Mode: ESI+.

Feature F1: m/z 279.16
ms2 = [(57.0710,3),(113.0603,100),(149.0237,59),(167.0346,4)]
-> Fragments with one fitting formula: 113.0603 C6H9O2+. Formula: undetermined. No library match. RT 1986 s.

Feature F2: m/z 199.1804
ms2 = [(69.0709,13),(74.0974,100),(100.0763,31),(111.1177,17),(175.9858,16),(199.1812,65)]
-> Fragments with one fitting formula: 111.1177 C8H15+, 100.0763 C5H10NO+, 74.0974 C4H12N+, 69.0709 C5H9+. Formula: undetermined. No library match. RT 1987 s.

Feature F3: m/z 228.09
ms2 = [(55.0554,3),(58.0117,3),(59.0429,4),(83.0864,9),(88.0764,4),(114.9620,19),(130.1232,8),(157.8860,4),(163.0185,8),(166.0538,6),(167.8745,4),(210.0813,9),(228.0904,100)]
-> Fragments with one fitting formula: 130.1232 C7H16NO+, 88.0764 C4H10NO+, 83.0864 C6H11+. Formula: undetermined. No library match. RT 1988 s.

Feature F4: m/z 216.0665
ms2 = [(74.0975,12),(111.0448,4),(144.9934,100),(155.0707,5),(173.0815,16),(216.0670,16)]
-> Formula: undetermined. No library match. RT 1992 s.

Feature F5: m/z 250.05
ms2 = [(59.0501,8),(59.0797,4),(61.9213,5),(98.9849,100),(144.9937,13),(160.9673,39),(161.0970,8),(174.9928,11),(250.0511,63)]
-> Likely inorganic or metal-containing ion. RT 1996 s.

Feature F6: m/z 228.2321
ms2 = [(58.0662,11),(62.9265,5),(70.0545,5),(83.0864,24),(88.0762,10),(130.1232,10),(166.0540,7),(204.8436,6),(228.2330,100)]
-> Fragments with one fitting formula: 130.1232 C7H16NO+, 88.0762 C4H10NO+, 83.0864 C6H11+. Formula: undetermined. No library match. RT 1998 s.

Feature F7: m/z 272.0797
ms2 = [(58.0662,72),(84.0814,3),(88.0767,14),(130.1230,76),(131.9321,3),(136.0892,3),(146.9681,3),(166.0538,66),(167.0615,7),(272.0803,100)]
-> Fragments with one fitting formula: 130.1230 C7H16NO+, 88.0767 C4H10NO+. Formula: undetermined. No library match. RT 1999 s.

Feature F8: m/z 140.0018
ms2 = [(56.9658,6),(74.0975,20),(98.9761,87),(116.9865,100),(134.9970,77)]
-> Likely inorganic or metal-containing ion. RT 1999 s.

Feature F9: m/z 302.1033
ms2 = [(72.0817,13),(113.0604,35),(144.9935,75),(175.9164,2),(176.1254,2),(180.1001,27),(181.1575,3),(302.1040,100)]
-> Fragments with one fitting formula: 113.0604 C6H9O2+, 72.0817 C4H10N+. Formula: undetermined. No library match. RT 2000 s.

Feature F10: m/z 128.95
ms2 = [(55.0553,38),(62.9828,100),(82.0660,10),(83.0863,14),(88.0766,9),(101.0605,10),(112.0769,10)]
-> Formula: undetermined. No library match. RT 2001 s.

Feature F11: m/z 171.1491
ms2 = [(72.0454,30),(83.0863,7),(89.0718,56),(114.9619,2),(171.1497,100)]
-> Fragments with one fitting formula: 89.0718 C3H9N2O+, 83.0863 C6H11+, 72.0454 C3H6NO+. Formula: undetermined. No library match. RT 2003 s.

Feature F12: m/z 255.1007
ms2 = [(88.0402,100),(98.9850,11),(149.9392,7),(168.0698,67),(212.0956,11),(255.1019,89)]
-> Fragments with one fitting formula: 88.0402 C3H6NO2+. Formula: undetermined. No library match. RT 2003 s.

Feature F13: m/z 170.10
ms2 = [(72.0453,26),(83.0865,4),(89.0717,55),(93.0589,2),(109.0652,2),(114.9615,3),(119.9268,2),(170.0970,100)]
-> Fragments with one fitting formula: 83.0865 C6H11+. Formula: undetermined. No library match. RT 2005 s.

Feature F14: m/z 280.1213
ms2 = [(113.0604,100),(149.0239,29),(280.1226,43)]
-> Fragments with one fitting formula: 113.0604 C6H9O2+. Formula: undetermined. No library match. RT 2006 s.

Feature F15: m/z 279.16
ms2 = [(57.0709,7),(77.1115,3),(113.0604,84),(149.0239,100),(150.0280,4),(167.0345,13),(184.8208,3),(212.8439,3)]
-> Fragments with one fitting formula: 113.0604 C6H9O2+, 57.0709 C4H9+. Formula: undetermined. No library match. RT 2008 s.

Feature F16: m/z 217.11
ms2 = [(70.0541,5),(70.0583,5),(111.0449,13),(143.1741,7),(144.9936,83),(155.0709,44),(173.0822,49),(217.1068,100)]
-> Formula: undetermined. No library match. RT 2009 s.

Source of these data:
Sample origin: Burkholderia_sp
Mass spectrometer: Q Exactive
Preparation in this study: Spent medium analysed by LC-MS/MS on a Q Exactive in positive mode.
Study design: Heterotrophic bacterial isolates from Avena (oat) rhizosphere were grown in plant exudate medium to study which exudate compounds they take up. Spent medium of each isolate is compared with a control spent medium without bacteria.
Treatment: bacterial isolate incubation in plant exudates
Strain: URHA0054
Method: Q Exactive, positive mode, LC-MS/MS
Material: spent medium
Dataset: Avena isolates exudates uptake
Tags: Avena, isolates, exudates, uptake
Repository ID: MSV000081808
